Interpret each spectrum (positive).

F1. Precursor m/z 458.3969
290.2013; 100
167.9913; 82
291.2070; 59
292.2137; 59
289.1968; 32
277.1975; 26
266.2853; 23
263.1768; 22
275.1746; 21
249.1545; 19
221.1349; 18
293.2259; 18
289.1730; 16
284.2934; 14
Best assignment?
No confident match or formula. tR 8.7 min.

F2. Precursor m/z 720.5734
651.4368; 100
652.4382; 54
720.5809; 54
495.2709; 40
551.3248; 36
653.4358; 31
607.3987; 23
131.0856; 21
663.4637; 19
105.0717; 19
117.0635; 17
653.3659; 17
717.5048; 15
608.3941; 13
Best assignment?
Small ions: 131.0856 C10H11+. tR 9.9 min.

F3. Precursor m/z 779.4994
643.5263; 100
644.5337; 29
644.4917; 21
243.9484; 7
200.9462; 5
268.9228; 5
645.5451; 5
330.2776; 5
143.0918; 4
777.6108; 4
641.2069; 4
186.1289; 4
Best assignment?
Ion formula probably C42H77KO8P+. Another ion of the same compound would help confirm this. tR 10.3 min.
Fragment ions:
645.5451 C41H73O5+

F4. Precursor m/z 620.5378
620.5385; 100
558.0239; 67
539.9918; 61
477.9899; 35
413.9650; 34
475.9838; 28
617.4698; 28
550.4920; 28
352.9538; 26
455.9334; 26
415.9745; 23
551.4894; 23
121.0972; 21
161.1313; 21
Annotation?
No confident match or formula. tR 10.3 min.

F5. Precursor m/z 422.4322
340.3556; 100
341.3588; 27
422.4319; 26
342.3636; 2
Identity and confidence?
[M+H]+ of C28H55NO; probably N-cyclohexyldocosanamide, CCCCCCCCCCCCCCCCCCCCCC(=O)NC1CCCCC1 or a near isomer. Class: Fatty Acyls. tR 9.5 min.
Chance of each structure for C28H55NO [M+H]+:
74% N-cyclohexyldocosanamide, CCCCCCCCCCCCCCCCCCCCCC(=O)NC1CCCCC1
26% something else
Fragment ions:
340.3556 C22H46NO+ loss of C6H10
422.4319 precursor

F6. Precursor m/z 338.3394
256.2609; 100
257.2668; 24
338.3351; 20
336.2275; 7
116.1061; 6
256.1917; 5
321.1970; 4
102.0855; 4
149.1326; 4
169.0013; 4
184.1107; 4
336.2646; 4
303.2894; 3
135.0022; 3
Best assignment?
C22H44NO+; most likely C22H43NO as [M+H]+. No structure assigned. A better scan would help confirm this. tR 8.8 min.
Fragment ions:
116.1061 C6H14NO+
256.2609 C16H34NO+ loss of C6H10

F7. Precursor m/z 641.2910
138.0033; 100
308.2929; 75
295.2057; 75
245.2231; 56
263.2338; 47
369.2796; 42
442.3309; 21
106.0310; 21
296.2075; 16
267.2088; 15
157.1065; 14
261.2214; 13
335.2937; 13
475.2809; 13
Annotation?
Unassigned. tR 9.1 min.

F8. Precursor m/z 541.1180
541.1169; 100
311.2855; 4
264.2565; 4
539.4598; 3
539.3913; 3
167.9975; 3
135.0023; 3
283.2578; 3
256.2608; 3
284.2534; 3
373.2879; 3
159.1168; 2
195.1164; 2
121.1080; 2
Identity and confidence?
Likely siloxane background ion. A better scan would help confirm this. tR 9.3 min.

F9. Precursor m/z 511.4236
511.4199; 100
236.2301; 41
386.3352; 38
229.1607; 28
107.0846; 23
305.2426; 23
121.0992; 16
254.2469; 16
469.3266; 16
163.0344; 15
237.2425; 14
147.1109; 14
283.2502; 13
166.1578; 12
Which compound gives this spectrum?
No annotation. tR 8.9 min.

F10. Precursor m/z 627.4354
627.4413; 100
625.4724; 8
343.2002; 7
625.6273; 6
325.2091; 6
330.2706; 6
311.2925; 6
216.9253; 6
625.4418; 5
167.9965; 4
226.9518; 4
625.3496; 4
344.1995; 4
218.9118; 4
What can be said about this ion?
Ion formula probably C35H65KNaO5+. Another ion of the same compound would help confirm this. tR 9.5 min.

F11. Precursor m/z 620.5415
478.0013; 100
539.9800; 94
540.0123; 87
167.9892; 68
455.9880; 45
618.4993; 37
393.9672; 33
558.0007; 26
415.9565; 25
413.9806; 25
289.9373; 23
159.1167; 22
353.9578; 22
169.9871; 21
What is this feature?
Small ions: 159.1167 C12H15+. tR 10.0 min.

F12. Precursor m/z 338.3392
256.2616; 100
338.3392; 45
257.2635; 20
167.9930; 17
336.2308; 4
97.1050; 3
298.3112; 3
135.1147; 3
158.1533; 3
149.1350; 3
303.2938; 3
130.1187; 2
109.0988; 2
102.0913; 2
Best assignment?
Ion formula probably C22H44NO+. A better scan would help confirm this. tR 8.6 min.
Fragment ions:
256.2616 C16H34NO+ loss of C6H10
338.3392 precursor

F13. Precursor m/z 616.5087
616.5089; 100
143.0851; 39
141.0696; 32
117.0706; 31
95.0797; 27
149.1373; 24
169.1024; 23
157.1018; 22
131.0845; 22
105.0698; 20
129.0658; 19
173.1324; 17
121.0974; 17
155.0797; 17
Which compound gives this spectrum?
Small ions: 173.1324 C13H17+, 157.1018 C12H13+, 141.0696 C11H9+, 117.0706 C9H9+, 105.0698 C8H9+. tR 9.5 min.

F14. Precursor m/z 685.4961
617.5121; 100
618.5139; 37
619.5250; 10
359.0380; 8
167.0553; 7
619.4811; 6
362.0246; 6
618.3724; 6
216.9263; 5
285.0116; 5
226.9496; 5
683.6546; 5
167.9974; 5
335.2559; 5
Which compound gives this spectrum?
Likely siloxane background ion. A better scan would help confirm this. tR 10.4 min.

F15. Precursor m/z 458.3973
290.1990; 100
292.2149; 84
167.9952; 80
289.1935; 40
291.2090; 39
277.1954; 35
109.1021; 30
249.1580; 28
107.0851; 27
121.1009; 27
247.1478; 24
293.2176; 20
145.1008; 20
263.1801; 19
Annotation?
Composition C30H52NO2+; not identified further. A better scan would help confirm this. Much of the strong signal is not assigned to this ion. tR 8.6 min.

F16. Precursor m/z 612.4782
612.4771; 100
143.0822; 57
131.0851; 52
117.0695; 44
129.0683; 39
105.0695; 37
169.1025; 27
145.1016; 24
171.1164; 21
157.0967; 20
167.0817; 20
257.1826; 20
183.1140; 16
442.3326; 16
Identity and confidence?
Small ions: 145.1016 C11H13+. tR 9.0 min.

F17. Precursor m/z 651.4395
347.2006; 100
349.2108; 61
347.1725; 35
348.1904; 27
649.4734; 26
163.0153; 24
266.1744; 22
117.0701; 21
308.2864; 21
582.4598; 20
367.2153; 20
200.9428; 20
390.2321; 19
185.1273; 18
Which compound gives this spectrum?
Small ions: 117.0701 C9H9+. tR 9.9 min.

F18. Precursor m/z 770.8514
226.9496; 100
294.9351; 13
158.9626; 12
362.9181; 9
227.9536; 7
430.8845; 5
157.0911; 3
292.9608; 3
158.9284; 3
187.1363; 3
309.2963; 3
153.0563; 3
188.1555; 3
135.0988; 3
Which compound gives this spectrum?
Likely salt cluster ion: C11H7O18F6Na10+. tR 10.9 min.

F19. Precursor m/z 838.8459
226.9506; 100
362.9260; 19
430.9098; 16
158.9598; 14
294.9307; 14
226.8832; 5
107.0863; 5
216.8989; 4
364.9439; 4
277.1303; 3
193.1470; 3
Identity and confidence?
Likely salt cluster ion: C12H8O20F6Na11+. tR 11.0 min.

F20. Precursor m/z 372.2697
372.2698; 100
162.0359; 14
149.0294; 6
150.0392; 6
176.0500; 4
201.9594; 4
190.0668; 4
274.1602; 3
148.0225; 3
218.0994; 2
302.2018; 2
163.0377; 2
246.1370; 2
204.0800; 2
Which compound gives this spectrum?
[M+H]+ of C24H37NS; probably 2-[(Z)-heptadec-8-enyl]-1,3-benzothiazole, CCCCCCCCC=CCCCCCCCc1nc2ccccc2s1 or a near isomer. tR 9.0 min.
Chance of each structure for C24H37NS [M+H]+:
72% 2-[(Z)-heptadec-8-enyl]-1,3-benzothiazole, CCCCCCCCC=CCCCCCCCc1nc2ccccc2s1
28% something else
Fragment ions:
148.0225 C8H6NS+
162.0359 C9H8NS+
190.0668 C11H12NS+
218.0994 C13H16NS+
274.1602 C17H24NS+ loss of C7H14
372.2698 precursor

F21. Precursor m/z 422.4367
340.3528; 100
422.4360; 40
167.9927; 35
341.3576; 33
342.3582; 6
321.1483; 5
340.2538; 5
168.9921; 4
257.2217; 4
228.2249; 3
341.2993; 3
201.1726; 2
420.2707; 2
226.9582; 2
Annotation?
Composition C28H56NO+; not identified further. A better scan would help confirm this. Much of the strong signal is not assigned to this ion. tR 9.6 min.

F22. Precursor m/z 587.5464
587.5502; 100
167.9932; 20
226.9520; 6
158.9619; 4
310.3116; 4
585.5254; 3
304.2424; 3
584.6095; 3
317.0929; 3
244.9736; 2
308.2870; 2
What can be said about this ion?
Likely inorganic or metal-containing ion. A better scan would help confirm this. tR 10.6 min.

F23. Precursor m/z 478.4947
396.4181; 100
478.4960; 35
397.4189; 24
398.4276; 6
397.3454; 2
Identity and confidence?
C32H64NO+; most likely C32H63NO as [M+H]+. No structure assigned. tR 10.8 min.
Fragment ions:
396.4181 C26H54NO+ loss of C6H10
478.4960 precursor

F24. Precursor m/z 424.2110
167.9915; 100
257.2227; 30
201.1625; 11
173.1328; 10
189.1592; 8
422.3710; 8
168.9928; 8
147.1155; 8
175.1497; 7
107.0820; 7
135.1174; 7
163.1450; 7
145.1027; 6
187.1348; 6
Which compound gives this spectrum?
Small ions: 173.1328 C13H17+, 135.1174 C10H15+. tR 9.3 min.

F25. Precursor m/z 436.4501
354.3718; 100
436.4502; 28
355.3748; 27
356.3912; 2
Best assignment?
C29H58NO+; most likely C29H57NO as [M+H]+. No structure assigned. tR 9.7 min.
Chance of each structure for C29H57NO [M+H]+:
10% N-cyclohexyl-N-methyldocosanamide, CCCCCCCCCCCCCCCCCCCCCC(=O)N(C)C1CCCCC1
8% CCCCCCCCCCCCCCCCCCCCCCC(=O)NC1CCCCC1 (in silico)
82% something else
Fragment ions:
354.3718 C23H48NO+ loss of C6H10
436.4502 precursor

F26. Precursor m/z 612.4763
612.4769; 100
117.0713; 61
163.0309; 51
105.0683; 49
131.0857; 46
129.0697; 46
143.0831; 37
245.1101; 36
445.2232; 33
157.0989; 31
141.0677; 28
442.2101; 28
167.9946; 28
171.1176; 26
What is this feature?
Small ions: 131.0857 C10H11+, 129.0697 C10H9+. tR 9.0 min.

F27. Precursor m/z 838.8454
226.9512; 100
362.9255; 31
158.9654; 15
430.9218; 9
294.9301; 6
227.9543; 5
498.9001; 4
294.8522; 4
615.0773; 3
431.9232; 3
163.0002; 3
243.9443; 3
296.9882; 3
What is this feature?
Likely salt cluster ion: C12H8O20F6Na11+. tR 11.0 min.

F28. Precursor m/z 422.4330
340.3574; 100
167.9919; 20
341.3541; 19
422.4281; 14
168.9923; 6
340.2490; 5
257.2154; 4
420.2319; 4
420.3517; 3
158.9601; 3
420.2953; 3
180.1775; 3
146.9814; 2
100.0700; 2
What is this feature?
[M+H]+ of C28H55NO; a weak lead is N-cyclohexyldocosanamide, CCCCCCCCCCCCCCCCCCCCCC(=O)NC1CCCCC1 or something close to it. A better scan would help confirm this. tR 9.6 min.
Chance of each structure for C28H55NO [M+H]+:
69% N-cyclohexyldocosanamide, CCCCCCCCCCCCCCCCCCCCCC(=O)NC1CCCCC1
31% something else
Fragment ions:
340.3574 C22H46NO+ loss of C6H10

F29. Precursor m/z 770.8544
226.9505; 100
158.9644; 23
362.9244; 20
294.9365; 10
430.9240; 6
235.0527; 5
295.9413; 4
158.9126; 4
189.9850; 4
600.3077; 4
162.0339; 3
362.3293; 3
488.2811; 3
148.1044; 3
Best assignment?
Likely salt cluster ion: C11H7O18F6Na10+. tR 10.9 min.

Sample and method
Source given for the study: animalia
MS platform: maXis
Preparation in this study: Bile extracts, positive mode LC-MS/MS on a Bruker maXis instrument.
Method: positive mode LC-MS/MS, maXis
Material: bile
Study: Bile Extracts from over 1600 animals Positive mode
